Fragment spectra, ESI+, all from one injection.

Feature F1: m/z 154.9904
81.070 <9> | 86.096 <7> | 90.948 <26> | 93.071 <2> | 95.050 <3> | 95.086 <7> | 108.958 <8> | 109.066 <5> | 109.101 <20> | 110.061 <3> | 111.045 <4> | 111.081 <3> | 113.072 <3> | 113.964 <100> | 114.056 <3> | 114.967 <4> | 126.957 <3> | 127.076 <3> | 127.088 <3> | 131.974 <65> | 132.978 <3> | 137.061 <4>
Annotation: Likely iron adduct ion: FeC4H7N2O+. Confidence 0.92. Elutes at 2.8 min.

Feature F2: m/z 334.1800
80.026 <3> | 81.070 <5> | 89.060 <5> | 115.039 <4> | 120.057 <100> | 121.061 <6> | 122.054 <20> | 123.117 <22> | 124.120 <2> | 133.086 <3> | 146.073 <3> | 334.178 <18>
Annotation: C16H29ClNO4+; most likely C16H28ClNO4 as [M+H]+. No structure assigned. Confidence 0.75. Elutes at 3.0 min.
Annotated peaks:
81.070 C6H9+
120.057 C5H11ClN+
334.178 C16H29ClNO4+ precursor
Ranked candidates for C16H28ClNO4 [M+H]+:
14% CC1(C)CC(OC(=O)CCCC(=O)O)CC(C)(C)N1CCCl (in silico)
86% none of these

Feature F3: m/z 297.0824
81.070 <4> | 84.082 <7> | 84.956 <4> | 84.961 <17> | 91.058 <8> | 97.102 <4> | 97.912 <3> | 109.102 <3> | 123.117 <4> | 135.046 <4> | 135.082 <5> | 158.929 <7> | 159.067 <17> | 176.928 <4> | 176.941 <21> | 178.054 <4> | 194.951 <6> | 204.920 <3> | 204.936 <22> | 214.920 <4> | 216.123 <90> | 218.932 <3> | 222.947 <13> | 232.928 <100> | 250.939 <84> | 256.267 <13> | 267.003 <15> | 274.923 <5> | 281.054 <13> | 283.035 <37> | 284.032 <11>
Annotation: Likely iron adduct ion: FeC10H25O4S+. Confidence 0.56. Elutes at 2.9 min.

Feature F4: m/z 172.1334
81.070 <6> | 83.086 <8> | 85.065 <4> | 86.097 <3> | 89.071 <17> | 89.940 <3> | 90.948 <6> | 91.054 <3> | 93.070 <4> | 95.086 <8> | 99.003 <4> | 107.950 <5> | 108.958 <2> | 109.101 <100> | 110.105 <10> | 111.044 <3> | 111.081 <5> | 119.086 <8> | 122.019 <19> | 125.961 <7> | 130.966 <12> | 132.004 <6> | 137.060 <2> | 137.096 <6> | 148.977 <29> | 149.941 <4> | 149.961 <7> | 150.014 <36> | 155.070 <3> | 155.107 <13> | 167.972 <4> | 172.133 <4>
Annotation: C9H18NO2+; most likely C9H14O2 as [M+NH4]+. No structure assigned. Elutes at 2.9 min.

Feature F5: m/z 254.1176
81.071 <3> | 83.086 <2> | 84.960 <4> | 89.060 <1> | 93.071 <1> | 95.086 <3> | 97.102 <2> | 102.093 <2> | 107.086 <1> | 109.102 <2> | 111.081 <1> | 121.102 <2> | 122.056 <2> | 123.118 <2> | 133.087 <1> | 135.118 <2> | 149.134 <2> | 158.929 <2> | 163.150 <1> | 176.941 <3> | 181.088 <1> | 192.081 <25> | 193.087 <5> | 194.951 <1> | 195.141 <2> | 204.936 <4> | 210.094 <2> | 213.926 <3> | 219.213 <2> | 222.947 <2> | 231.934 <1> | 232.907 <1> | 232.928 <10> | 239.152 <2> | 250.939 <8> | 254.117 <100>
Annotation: Low-mass fragments fit 109.102 C8H13+, 97.102 C7H13+, 95.086 C7H11+, 83.086 C6H11+, 81.071 C6H9+. No formula scored well. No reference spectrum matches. Elutes at 2.8 min.

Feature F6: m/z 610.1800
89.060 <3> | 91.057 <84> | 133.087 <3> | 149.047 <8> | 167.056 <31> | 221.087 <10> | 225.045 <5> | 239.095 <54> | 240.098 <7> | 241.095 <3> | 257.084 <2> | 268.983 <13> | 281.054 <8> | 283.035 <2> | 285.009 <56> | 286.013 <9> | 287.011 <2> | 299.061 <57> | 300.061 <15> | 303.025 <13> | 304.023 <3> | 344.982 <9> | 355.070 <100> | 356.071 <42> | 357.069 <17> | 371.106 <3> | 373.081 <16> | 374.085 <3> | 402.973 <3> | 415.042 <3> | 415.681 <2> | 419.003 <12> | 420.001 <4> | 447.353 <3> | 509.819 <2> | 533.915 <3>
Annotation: Reads as siloxane background ion. Confidence 0.95. Elutes at 2.9 min.

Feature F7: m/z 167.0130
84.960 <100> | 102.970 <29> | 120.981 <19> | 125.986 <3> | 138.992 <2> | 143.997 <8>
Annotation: Reads as inorganic or metal-containing ion. Confidence 0.80. Elutes at 2.9 min.

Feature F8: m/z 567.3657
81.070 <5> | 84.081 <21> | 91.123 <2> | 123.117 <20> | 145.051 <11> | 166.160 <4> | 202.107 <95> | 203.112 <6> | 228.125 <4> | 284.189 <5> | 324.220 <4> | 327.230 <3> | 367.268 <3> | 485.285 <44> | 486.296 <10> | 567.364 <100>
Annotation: C30H51N2O8+; most likely C30H50N2O8 as [M+H]+. No structure assigned. Confidence 0.89. Elutes at 2.8 min.
Annotated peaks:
81.070 C6H9+
84.081 C5H10N+
145.051 C9H7NO+•
202.107 C9H16NO4+
485.285 C24H41N2O8+ loss of C6H10
567.364 C30H51N2O8+ precursor

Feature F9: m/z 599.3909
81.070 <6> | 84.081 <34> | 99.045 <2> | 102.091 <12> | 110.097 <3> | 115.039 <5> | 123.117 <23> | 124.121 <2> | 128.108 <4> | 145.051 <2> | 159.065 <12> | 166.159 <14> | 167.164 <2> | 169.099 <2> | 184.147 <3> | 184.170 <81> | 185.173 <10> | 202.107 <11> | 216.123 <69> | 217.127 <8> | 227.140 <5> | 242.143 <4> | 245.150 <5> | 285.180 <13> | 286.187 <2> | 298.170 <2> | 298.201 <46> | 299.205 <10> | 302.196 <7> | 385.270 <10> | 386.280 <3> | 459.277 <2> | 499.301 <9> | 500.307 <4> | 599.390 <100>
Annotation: Best ion formula, uncertain: C31H55N2O9+. Confidence 0.67. Elutes at 2.9 min.
Annotated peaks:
81.070 C6H9+
84.081 C5H10N+
102.091 C5H12NO+
115.039 C5H7O3+
159.065 C7H11O4+
166.159 C11H20N+
184.170 C11H22NO+
202.107 C9H16NO4+
216.123 C10H18NO4+
227.140 C11H19N2O3+
245.150 C11H21N2O4+
285.180 C14H25N2O4+
298.201 C16H28NO4+
302.196 C15H28NO5+
385.270 C20H37N2O5+
499.301 C25H43N2O8+
599.390 C31H55N2O9+ precursor

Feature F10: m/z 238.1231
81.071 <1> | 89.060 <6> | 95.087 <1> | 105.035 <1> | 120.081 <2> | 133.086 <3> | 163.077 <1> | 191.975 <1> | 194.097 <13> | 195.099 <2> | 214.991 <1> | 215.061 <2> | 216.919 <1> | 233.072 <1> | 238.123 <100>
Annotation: Low-mass fragments fit 120.081 C8H10N+, 95.087 C7H11+, 89.060 C4H9O2+, 81.071 C6H9+. No formula scored well. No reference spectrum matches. Elutes at 3.1 min.

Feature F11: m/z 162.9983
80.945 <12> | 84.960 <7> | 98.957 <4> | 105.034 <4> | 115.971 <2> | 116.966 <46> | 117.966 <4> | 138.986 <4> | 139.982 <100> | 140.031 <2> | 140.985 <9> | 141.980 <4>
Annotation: Reads as inorganic or metal-containing ion. Confidence 0.80. Elutes at 2.8 min.

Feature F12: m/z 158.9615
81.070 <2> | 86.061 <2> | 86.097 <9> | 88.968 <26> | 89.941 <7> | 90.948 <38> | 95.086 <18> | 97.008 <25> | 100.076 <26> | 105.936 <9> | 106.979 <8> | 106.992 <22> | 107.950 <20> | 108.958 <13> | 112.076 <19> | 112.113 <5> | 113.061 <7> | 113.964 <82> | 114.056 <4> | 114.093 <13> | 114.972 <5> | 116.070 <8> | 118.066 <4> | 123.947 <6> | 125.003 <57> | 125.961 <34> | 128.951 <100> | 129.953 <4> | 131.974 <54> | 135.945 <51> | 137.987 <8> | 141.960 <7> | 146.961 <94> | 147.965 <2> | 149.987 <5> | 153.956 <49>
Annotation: Reads as inorganic or metal-containing ion. Confidence 0.80. Elutes at 2.9 min.

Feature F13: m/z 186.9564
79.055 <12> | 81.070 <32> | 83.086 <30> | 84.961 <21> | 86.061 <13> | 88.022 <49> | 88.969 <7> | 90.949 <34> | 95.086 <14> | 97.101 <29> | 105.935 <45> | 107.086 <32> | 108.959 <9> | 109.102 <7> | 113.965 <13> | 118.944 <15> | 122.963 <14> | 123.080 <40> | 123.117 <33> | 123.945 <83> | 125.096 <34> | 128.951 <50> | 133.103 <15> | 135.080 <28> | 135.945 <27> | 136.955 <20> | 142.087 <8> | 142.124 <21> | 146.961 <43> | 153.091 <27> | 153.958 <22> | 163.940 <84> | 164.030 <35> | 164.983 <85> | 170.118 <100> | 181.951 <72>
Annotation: Likely iron adduct ion: FeC4H5NO4+. Confidence 0.88. Elutes at 2.9 min.

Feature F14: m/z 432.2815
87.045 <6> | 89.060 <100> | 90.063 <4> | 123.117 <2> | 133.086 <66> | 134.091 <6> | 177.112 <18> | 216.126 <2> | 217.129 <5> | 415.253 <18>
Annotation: Likely Nonaethylene glycol, OCCOCCOCCOCCOCCOCCOCCOCCOCCO (C18H38O10, [M+NH4]+). Likely class: Organooxygen compounds. Confidence 0.87. Elutes at 2.8 min.
Annotated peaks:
87.045 C4H7O2+
89.060 C4H9O2+ (*CCOCCO)
133.086 C6H13O3+ (*CCOCCOCCO)
177.112 C8H17O4+ (*CCOCCOCCOCCO)
415.253 C18H39O10+ loss of NH3
Ranked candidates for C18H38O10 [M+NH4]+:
87% Nonaethylene glycol, OCCOCCOCCOCCOCCOCCOCCOCCOCCO
13% none of these

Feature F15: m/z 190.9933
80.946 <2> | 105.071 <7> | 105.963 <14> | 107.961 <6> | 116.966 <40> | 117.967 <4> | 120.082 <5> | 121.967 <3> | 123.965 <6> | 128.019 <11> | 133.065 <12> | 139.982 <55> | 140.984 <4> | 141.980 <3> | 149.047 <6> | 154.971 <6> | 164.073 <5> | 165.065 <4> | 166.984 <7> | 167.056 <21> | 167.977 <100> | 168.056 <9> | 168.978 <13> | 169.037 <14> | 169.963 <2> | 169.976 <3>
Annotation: Reads as inorganic or metal-containing ion. Confidence 0.80. Elutes at 2.9 min.

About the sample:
Listed for the study as a whole: Homo sapiens, Propionibacterium acnes
Acquired on: Q Exactive
Preparation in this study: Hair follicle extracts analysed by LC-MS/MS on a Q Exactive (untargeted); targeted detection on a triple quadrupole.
Project: hair follicles propimycin detection
Repository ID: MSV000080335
